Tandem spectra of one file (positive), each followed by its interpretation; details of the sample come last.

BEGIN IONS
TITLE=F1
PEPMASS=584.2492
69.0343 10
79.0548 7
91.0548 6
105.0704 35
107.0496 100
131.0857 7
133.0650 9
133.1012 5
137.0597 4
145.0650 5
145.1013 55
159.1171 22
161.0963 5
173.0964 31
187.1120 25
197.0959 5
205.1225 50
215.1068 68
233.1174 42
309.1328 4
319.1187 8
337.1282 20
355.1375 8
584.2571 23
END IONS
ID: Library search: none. Tentative formulas, best first: C31H38NO10+, score 0.81. Under C31H38NO10+: peaks explained: 337.1282 C17H21O7+, 319.1187 C17H19O6+, 233.1174 C14H17O3+, 215.1068 C14H15O2+, 205.1225 C13H17O2+, 197.0959 C14H13O+, 187.1120 C13H15O+, 173.0964 C12H13O+, 161.0963 C11H13O+, 159.1171 C12H15+, 145.1013 C11H13+, 145.0650 C10H9O+, 137.0597 C8H9O2+, 133.1012 C10H13+, 133.0650 C9H9O+, 131.0857 C10H11+, 107.0496 C7H7O+, 105.0704 C8H9+, 91.0548 C7H7+, 79.0548 C6H7+, 69.0343 C4H5O+. CE 27.5.

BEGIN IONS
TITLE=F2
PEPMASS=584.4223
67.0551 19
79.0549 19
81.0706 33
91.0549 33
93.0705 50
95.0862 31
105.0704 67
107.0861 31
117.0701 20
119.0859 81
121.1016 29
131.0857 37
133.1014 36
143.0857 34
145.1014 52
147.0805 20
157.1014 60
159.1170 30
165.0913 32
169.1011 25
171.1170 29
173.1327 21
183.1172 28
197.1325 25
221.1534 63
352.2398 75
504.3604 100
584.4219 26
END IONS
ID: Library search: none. No confident formula. Small ions: 173.1327 C13H17+, 171.1170 C13H15+, 159.1170 C12H15+, 157.1014 C12H13+, 147.0805 C10H11O+, 145.1014 C11H13+, 143.0857 C11H11+, 133.1014 C10H13+, 131.0857 C10H11+, 121.1016 C9H13+, 119.0859 C9H11+, 117.0701 C9H9+, 107.0861 C8H11+, 105.0704 C8H9+, 95.0862 C7H11+, 93.0705 C7H9+, 91.0549 C7H7+, 81.0706 C6H9+, 79.0549 C6H7+. CE 27.5.

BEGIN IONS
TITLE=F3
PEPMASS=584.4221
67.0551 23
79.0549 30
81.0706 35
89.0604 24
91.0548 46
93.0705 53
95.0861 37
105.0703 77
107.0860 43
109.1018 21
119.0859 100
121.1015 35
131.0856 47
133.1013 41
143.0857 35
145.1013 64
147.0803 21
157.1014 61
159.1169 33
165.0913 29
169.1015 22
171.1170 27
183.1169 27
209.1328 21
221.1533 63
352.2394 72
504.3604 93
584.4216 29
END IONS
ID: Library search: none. Tentative formulas, best first: C38H54N3O2+, score 0.08. Small ions: 171.1170 C13H15+, 169.1015 C13H13+, 159.1169 C12H15+, 157.1014 C12H13+, 145.1013 C11H13+, 143.0857 C11H11+, 133.1013 C10H13+, 131.0856 C10H11+, 121.1015 C9H13+, 119.0859 C9H11+, 109.1018 C8H13+, 107.0860 C8H11+, 105.0703 C8H9+, 95.0861 C7H11+, 93.0705 C7H9+, 91.0548 C7H7+, 89.0604 C4H9O2+, 81.0706 C6H9+, 79.0549 C6H7+. CE 27.5.

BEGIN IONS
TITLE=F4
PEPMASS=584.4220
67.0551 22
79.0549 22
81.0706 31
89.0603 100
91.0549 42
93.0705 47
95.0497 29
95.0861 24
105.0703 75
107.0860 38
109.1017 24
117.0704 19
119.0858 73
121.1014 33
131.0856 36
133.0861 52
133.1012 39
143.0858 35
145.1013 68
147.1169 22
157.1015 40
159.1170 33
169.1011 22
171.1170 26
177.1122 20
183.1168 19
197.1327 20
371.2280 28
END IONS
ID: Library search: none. No confident formula. Small ions: 171.1170 C13H15+, 159.1170 C12H15+, 157.1015 C12H13+, 147.1169 C11H15+, 145.1013 C11H13+, 143.0858 C11H11+, 133.1012 C10H13+, 133.0861 C6H13O3+, 131.0856 C10H11+, 121.1014 C9H13+, 119.0858 C9H11+, 117.0704 C9H9+, 109.1017 C8H13+, 107.0860 C8H11+, 105.0703 C8H9+, 95.0861 C7H11+, 95.0497 C6H7O+, 93.0705 C7H9+, 91.0549 C7H7+, 89.0603 C4H9O2+, 81.0706 C6H9+, 79.0549 C6H7+. CE 27.5.

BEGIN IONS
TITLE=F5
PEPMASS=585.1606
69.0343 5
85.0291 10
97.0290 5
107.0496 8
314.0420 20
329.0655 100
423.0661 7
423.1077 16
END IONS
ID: C29H29O13+; most likely C29H28O13 as [M+H]+. No structure assigned. CE 27.5.

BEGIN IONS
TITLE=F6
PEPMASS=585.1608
85.0292 6 C4H5O2+
107.0496 27 C7H7O+
153.0185 6 C7H5O4+
254.1752 5
274.0469 5
285.0395 4 C15H9O6+
302.0423 14 C15H10O7+•
317.0657 100 C16H13O7+
423.1082 12 C23H19O8+ (loss of C6H10O5)
END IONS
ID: C29H29O13+; most likely C29H28O13 as [M+H]+. No structure assigned. Confidence 0.76. CE 27.5.

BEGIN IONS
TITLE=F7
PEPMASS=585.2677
53.0395 3 C4H5+
57.0344 7 C3H5O+
69.0343 35 C4H5O+
71.0498 4 C4H7O+
73.0291 13 C3H5O2+
81.0342 15 C5H5O+
81.0705 4 C6H9+
85.0291 22 C4H5O2+
91.0548 11 C7H7+
97.0290 21 C5H5O2+
99.0083 3 C4H3O3+
99.0445 9 C5H7O2+
103.0548 10 C8H7+
107.0497 5 C7H7O+
109.0289 11 C6H5O2+
127.0392 29 C6H7O3+
131.0492 15 C9H7O+
137.0598 3 C8H9O2+
145.0496 10 C6H9O4+
166.0783 3
181.1012 14 C14H13+
205.1017 10 C16H13+
215.0859 13 C17H11+
233.0961 21 C17H13O+
243.0502 6 C10H11O7+
261.0914 11 C18H13O2+
387.0925 4
585.2671 100 C30H42NaO10+ precursor
END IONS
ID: Tentative composition C30H42NaO10+. Confidence 0.54. CE 27.5.

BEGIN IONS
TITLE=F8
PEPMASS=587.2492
53.0395 14 C4H5+
69.0343 7 C4H5O+
81.0342 15 C5H5O+
81.0705 5 C6H9+
85.0291 11 C4H5O2+
87.0083 11 C3H3O3+
97.0290 23 C5H5O2+
103.0547 33 C8H7+
105.0187 11 C3H5O4+
107.0496 6 C7H7O+
107.0859 10 C8H11+
109.0289 42 C6H5O2+
109.0652 4 C7H9O+
119.0856 4 C9H11+
121.1014 13 C9H13+
127.0393 35 C6H7O3+
131.0494 100 C9H7O+
133.1015 5 C10H13+
137.0963 15 C9H13O+
149.0963 5 C10H13O+
149.1326 4 C11H17+
151.1120 23 C10H15O+
165.1276 19 C11H17O+
191.1434 15 C13H19O+
209.1537 45 C13H21O2+
213.0390 5
231.0495 6
379.1030 8 C18H19O9+
END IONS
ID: C31H39O11+; most likely C31H38O11 as [M+H]+. No structure assigned. Confidence 0.78. CE 27.5.

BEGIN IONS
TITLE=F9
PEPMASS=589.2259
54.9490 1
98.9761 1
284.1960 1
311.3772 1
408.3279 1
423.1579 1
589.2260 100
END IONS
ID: Tentative composition C28H38NaO12+. CE 27.5.

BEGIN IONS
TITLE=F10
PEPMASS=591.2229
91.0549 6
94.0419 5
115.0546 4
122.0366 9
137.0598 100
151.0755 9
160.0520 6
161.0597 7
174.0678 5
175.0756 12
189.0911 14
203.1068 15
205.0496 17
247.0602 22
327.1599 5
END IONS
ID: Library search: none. Tentative formulas, best first: C33H35O10+, score 0.85. Top candidate: [M+H]+ of C33H34O10. Under C33H35O10+: main product ions: 327.1599 C20H23O4+, 247.0602 C13H11O5+, 205.0496 C11H9O4+, 203.1068 C13H15O2+, 189.0911 C12H13O2+, 175.0756 C11H11O2+, 161.0597 C10H9O2+, 151.0755 C9H11O2+, 137.0598 C8H9O2+, 115.0546 C9H7+, 91.0549 C7H7+. CE 27.5.

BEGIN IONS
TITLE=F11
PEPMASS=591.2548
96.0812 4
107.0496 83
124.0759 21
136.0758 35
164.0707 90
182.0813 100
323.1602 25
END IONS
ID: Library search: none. Tentative formulas, best first: C29H39N2O11+, score 0.35. Small ions: 136.0758 C8H10NO+, 124.0759 C7H10NO+, 107.0496 C7H7O+. CE 27.5.

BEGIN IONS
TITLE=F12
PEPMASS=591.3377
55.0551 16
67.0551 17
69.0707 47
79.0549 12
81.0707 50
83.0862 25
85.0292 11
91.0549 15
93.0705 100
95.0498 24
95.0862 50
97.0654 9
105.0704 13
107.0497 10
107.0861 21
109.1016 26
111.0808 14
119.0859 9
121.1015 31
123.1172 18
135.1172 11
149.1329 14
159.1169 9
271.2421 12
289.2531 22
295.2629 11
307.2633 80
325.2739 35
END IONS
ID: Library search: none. Tentative formulas, best first: C29H51O12+, score 0.73. Top candidate: [M+H]+ of C29H50O12. Under C29H51O12+: main product ions: 325.2739 C20H37O3+, 307.2633 C20H35O2+, 289.2531 C20H33O+, 271.2421 C20H31+, 159.1169 C12H15+, 149.1329 C11H17+, 135.1172 C10H15+, 123.1172 C9H15+, 121.1015 C9H13+, 119.0859 C9H11+, 111.0808 C7H11O+, 109.1016 C8H13+, 107.0861 C8H11+, 107.0497 C7H7O+, 105.0704 C8H9+, 97.0654 C6H9O+, 95.0862 C7H11+, 95.0498 C6H7O+, 93.0705 C7H9+, 91.0549 C7H7+, 85.0292 C4H5O2+, 83.0862 C6H11+, 81.0707 C6H9+, 79.0549 C6H7+, 69.0707 C5H9+, 67.0551 C5H7+, 55.0551 C4H7+. CE 27.5.

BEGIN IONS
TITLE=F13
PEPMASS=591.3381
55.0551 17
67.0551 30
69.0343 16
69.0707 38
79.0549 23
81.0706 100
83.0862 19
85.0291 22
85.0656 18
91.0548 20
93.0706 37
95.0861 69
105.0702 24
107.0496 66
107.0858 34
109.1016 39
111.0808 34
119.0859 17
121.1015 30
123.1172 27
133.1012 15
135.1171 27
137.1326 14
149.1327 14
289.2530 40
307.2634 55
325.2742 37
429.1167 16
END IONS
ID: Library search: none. No confident formula. Small ions: 149.1327 C11H17+, 137.1326 C10H17+, 135.1171 C10H15+, 133.1012 C10H13+, 123.1172 C9H15+, 121.1015 C9H13+, 119.0859 C9H11+, 111.0808 C7H11O+, 109.1016 C8H13+, 107.0858 C8H11+, 107.0496 C7H7O+, 105.0702 C8H9+, 95.0861 C7H11+, 93.0706 C7H9+, 91.0548 C7H7+, 85.0291 C4H5O2+, 83.0862 C6H11+, 81.0706 C6H9+, 79.0549 C6H7+. CE 27.5.

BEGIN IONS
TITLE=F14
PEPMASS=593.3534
55.0552 32 C4H7+
57.0707 20 C4H9+
67.0551 40 C5H7+
69.0344 29 C4H5O+
69.0707 45 C5H9+
79.0551 27 C6H7+
81.0341 22 C5H5O+
81.0707 100 C6H9+
83.0863 23 C6H11+
85.0291 52 C4H5O2+
91.0547 23 C7H7+
93.0705 57 C7H9+
95.0862 91 C7H11+
97.0292 24 C5H5O2+
105.0189 21 C3H5O4+
105.0704 34 C8H9+
107.0496 54 C7H7O+
107.0861 49 C8H11+
109.0292 25 C6H5O2+
109.1016 54 C8H13+
119.0861 29 C9H11+
121.1013 35 C9H13+
123.1168 29 C9H15+
127.0391 43 C6H7O3+
133.1012 30 C10H13+
135.1169 31 C10H15+
273.2576 36 C20H33+
291.2675 25
END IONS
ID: Tentative composition C29H53O12+. Confidence 0.78. CE 27.5.

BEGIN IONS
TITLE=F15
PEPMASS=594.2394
107.0495 100 C7H7O+
END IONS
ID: Tentative composition C25H40NO15+. Confidence 0.60. CE 27.5.

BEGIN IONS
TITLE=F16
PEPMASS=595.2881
55.0551 20 C4H7+
57.0345 10 C3H5O+
67.0551 66 C5H7+
69.0707 20 C5H9+
79.0549 45 C6H7+
81.0343 15 C5H5O+
81.0706 51 C6H9+
83.0862 8 C6H11+
91.0549 33 C7H7+
93.0704 50 C7H9+
95.0861 45 C7H11+
98.9848 69 H4O4P+
105.0703 25 C8H9+
107.0858 25 C8H11+
109.0286 18 C6H5O2+
109.1017 18 C8H13+
119.0854 18 C9H11+
121.1017 23 C9H13+
123.1172 8 C9H15+
131.0857 14 C10H11+
133.1014 13 C10H13+
135.1172 12 C10H15+
149.1325 10 C11H17+
155.0106 20 C3H8O5P+
159.1172 8 C12H15+
261.2215 24 C18H29O+
317.2467 9
335.2584 100 C21H35O3+
END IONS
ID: A weak lead: LPI 18:3, C27H47O12P, [M+H]+. Confidence 0.64. CE 27.5.

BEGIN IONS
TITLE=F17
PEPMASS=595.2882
55.0552 8 C4H7+
57.0344 8 C3H5O+
67.0551 34 C5H7+
69.0707 8 C5H9+
79.0549 18 C6H7+
81.0343 10 C5H5O+
81.0706 33 C6H9+
91.0547 11 C7H7+
93.0704 19 C7H9+
95.0862 26 C7H11+
98.9848 25 H4O4P+
105.0703 7 C8H9+
107.0495 6 C7H7O+
107.0859 10 C8H11+
109.0288 8 C6H5O2+
109.1017 11 C8H13+
119.0858 7 C9H11+
121.1015 7 C9H13+
131.0853 4 C10H11+
133.1011 5 C10H13+
135.1167 6 C10H15+
261.0370 6 C6H14O9P+
261.2215 6 C18H29O+
335.2581 100 C21H35O3+
END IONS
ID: A weak lead: LPI 18:3, C27H47O12P, [M+H]+. Confidence 0.64. CE 27.5.

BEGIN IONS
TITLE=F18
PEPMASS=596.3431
107.0496 100 C7H7O+
275.2007 4 C18H27O2+
END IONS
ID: Tentative composition C31H50NO10+. Confidence 0.58. CE 27.5.

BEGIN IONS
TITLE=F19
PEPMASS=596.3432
107.0496 100 C7H7O+
END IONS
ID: Tentative composition C31H50NO10+. Confidence 0.58. CE 27.5.

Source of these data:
Study organism: Bletilla striata
MS platform: Q Exactive
Project: Reference metabolome of Bletilla striata, several tissues, redundant spectra removed
